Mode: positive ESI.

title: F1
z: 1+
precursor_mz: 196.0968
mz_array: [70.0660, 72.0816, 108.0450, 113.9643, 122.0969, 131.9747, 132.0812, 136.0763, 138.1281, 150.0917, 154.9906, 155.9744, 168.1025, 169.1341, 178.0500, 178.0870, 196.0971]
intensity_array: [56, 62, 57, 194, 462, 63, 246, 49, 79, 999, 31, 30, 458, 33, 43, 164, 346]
annotation: ["C4H8N+", "C4H10N+", "C6H6NO+ (loss of C4H8O2)", null, "C8H12N+ (loss of C2H2O3)", null, "C9H10N+ (loss of CH2O2 + H2O)", "C8H10NO+ (loss of C2H4O2)", null, "C9H12NO+ (loss of CH2O2)", null, null, "C9H14NO2+ (loss of CO)", null, null, "C10H12NO2+ (loss of H2O)", "precursor"]
Annotation: Tentatively 2-(2-formylpyrrol-1-yl)-3-methylbutanoic acid, CC(C)C(C(=O)O)n1cccc1C=O (C10H13NO3, [M+H]+). Estimated probability 0.52. RT 11.0 min.
Chance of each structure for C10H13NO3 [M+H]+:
  2-(2-formylpyrrol-1-yl)-3-methylbutanoic acid, CC(C)C(C(=O)O)n1cccc1C=O 0.52
  5-formyl-4-(2-methylpropyl)-1H-pyrrole-3-carboxylic acid, CC(C)Cc1c(C(=O)O)c[nH]c1C=O 0.04
  3-tert-butyl-4-formyl-1H-pyrrole-2-carboxylic acid, CC(C)(C)c1c(C=O)c[nH]c1C(=O)O 0.03
  not listed 0.41

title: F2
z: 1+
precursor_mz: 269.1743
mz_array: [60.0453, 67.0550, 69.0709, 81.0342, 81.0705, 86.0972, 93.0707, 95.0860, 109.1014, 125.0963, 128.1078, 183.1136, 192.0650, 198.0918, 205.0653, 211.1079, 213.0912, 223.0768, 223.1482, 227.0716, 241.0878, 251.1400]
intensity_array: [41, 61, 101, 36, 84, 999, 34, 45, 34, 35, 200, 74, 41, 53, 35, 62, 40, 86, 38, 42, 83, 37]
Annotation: By mass alone: 86.0972 C5H12N+, 81.0705 C6H9+, 67.0550 C5H7+. Possible markers: 86.0972 (leucine or isoleucine immonium). RT 10.9 min.

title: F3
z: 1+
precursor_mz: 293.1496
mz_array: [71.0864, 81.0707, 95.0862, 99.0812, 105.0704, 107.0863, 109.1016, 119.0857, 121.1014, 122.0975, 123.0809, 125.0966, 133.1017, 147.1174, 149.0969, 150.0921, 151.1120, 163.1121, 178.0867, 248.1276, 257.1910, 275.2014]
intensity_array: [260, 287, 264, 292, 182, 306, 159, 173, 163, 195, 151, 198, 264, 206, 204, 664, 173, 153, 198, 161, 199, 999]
annotation: ["C5H11+", "C6H9+", "C7H11+", "C6H11O+", "C8H9+", "C8H11+", "C8H13+", "C9H11+", "C9H13+", "C8H12N+", "C8H11O+", "C8H13O+", "C10H13+", "C11H15+", "C10H13O+", "C9H12NO+", "C10H15O+", "C11H15O+", "C10H12NO2+", null, null, null]
Annotation: Best ion formula, uncertain: C15H21N2O4+. The call may need more than this one scan. Estimated probability 0.72. RT 11.0 min.
Chance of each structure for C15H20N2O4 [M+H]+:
  COC(=O)C(Cc1ccccc1)NC(=O)C(C)NC(C)=O (in silico) 0.15
  not listed 0.85

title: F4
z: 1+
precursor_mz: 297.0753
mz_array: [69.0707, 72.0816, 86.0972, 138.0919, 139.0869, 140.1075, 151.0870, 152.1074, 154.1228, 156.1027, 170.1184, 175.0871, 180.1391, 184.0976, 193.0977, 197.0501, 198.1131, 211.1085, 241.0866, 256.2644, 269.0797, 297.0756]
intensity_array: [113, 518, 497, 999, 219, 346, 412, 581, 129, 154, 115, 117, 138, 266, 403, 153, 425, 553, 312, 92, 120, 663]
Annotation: By mass alone: 156.1027 C8H14NO2+, 152.1074 C9H14NO+, 151.0870 C8H11N2O+, 140.1075 C8H14NO+, 138.0919 C8H12NO+, 86.0972 C5H12N+, 72.0816 C4H10N+, 69.0707 C5H9+. Possible markers: 86.0972 (leucine or isoleucine immonium). RT 11.0 min.

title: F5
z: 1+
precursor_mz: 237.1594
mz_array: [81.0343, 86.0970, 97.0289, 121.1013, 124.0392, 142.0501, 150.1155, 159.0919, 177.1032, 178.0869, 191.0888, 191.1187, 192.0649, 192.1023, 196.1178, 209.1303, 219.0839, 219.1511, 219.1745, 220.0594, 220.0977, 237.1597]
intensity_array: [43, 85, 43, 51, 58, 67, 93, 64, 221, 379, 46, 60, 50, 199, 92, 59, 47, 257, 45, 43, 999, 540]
annotation: ["C5H5O+", "C5H12N+", "C5H5O2+", "C9H13+", "C6H6NO2+", null, null, "C10H11N2+ (loss of C3H10O2)", "C10H13N2O+ (loss of C3H8O)", "C10H12NO2+ (loss of C3H9N)", null, "C11H15N2O+ (loss of C2H6O)", null, "C11H14NO2+ (loss of C2H7N)", null, "C11H17N2O2+ (loss of C2H4)", null, "C13H19N2O+ (loss of H2O)", null, null, null, "precursor"]
Annotation: Best ion formula, uncertain: C13H21N2O2+. Estimated probability 0.56. RT 10.9 min.

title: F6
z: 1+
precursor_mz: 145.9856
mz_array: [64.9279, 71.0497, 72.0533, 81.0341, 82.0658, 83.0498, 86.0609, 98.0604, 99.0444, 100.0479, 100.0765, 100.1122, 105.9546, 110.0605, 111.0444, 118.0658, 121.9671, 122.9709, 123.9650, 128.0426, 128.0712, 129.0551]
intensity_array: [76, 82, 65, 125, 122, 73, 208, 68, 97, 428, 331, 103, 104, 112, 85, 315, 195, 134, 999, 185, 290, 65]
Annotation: No annotation. RT 10.9 min.

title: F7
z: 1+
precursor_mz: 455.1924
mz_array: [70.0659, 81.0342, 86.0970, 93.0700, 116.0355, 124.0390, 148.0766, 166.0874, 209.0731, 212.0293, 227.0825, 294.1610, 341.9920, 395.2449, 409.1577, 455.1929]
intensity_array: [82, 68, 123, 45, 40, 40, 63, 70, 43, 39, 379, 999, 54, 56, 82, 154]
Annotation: Tentative formulas, best first: C23H27N4O6+ (score 0.52, explains 72%). The first would be C23H26N4O6 as [M+H]+. Under C23H27N4O6+: assigned ions: 294.1610 C18H20N3O+, 227.0825 C13H11N2O2+, 166.0874 C9H12NO2+, 148.0766 C9H10NO+, 93.0700 C7H9+, 86.0970 C5H12N+, 81.0342 C5H5O+, 70.0659 C4H8N+. RT 10.9 min.

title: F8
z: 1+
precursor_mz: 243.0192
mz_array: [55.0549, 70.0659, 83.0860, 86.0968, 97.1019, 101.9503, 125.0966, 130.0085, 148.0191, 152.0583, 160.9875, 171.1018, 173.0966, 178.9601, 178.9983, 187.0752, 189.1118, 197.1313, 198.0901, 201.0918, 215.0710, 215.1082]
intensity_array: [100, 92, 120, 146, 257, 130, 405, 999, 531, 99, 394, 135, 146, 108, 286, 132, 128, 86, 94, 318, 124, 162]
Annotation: By mass alone: 55.0549 C4H7+. RT 10.9 min.

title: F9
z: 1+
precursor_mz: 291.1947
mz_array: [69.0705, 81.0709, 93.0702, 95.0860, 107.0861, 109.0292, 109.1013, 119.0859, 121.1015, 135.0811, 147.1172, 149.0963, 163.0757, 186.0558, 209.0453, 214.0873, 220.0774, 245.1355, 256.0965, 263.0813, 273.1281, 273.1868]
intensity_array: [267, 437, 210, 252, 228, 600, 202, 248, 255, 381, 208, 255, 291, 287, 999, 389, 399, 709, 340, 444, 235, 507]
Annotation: By mass alone: 147.1172 C11H15+, 135.0811 C9H11O+, 121.1015 C9H13+, 119.0859 C9H11+, 109.1013 C8H13+, 109.0292 C6H5O2+, 107.0861 C8H11+, 95.0860 C7H11+, 93.0702 C7H9+, 81.0709 C6H9+, 69.0705 C5H9+. RT 10.9 min.

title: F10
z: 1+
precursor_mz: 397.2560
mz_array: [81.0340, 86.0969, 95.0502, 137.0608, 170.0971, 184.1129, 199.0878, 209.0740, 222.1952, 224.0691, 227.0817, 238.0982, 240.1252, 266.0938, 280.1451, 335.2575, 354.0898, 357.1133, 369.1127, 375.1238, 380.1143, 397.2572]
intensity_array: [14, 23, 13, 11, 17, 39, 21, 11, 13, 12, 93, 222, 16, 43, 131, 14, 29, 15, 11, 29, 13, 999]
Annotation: By mass alone: 170.0971 C12H12N+, 137.0608 C8H9O2+, 95.0502 C6H7O+, 86.0969 C5H12N+, 81.0340 C5H5O+. RT 10.9 min.

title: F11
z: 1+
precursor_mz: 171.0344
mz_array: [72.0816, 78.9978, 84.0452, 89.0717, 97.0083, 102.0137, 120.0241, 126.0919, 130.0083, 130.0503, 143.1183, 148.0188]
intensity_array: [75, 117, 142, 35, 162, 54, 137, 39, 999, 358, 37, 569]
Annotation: By mass alone: 84.0452 C4H6NO+. RT 10.9 min.

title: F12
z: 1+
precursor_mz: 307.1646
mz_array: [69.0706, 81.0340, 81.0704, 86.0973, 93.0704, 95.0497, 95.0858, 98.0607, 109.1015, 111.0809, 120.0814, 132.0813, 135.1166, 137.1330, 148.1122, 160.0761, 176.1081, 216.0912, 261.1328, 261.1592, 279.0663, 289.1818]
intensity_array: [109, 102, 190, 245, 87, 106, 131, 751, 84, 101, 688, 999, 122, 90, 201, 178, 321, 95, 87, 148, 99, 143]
annotation: ["C5H9+", "C5H5O+", "C6H9+", "C5H12N+", "C7H9+", "C6H7O+", "C7H11+", "C5H8NO+", "C8H13+", "C7H11O+", "C8H10N+", "C9H10N+", "C10H15+", "C10H17+", "C10H14N+", "C10H10NO+", "C11H14NO+", null, null, null, null, null]
Annotation: C16H23N2O4+; most likely C16H22N2O4 as [M+H]+. No structure assigned. Estimated probability 0.84. RT 10.9 min.

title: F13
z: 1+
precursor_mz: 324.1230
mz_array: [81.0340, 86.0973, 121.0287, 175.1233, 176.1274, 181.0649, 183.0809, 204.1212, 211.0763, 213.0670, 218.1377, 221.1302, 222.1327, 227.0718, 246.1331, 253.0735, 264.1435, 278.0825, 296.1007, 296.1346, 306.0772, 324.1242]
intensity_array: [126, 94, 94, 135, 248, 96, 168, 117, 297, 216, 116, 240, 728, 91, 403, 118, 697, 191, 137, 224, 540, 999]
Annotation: Mass differences fit C2H6O to 278.0825. By mass alone: 86.0973 C5H12N+, 81.0340 C5H5O+. RT 10.9 min.

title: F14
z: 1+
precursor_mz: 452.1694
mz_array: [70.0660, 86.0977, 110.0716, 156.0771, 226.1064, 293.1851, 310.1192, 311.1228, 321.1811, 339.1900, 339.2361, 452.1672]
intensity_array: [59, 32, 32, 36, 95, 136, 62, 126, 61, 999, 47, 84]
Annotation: Best ion formula, uncertain: C25H26NO7+. This scan alone may not settle the call. Some main peaks are unassigned, so the spectrum may be mixed. RT 10.9 min.

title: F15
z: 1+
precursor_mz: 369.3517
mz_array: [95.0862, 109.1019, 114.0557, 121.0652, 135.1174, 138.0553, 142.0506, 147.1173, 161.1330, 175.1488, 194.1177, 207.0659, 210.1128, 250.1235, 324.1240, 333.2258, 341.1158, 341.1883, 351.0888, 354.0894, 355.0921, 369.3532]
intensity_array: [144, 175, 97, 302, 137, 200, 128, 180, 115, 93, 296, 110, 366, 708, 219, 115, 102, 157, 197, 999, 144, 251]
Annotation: Ion formula C27H45+; adduct and structure open. This scan alone may not settle the call. Some main peaks are unassigned, so the spectrum may be mixed. RT 11.0 min.

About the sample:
Source given for the study: cereal vinegar sediment (food)
Mass spectrometer: Q Exactive HF-X
Preparation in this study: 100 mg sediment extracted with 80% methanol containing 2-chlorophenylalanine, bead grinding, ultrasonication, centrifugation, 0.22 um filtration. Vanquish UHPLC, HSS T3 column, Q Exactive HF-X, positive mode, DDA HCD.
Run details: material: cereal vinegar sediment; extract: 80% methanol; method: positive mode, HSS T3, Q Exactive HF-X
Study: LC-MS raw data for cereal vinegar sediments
Keywords: cereal vinegar sediment, LC-MS
MassIVE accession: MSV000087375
